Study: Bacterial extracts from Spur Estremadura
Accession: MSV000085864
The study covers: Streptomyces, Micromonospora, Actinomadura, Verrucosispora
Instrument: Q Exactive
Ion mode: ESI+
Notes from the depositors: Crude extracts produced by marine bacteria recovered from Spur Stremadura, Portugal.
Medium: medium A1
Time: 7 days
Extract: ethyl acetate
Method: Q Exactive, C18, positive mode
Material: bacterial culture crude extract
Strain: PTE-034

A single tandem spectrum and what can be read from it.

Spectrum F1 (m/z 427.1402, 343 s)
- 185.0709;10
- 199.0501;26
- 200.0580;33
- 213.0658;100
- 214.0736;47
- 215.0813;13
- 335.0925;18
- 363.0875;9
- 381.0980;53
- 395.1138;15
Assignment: Precursor loses CH4O to 395.1138, C2H6O to 381.0980. Formula candidates: C24H19N4O4+, score 0.19.
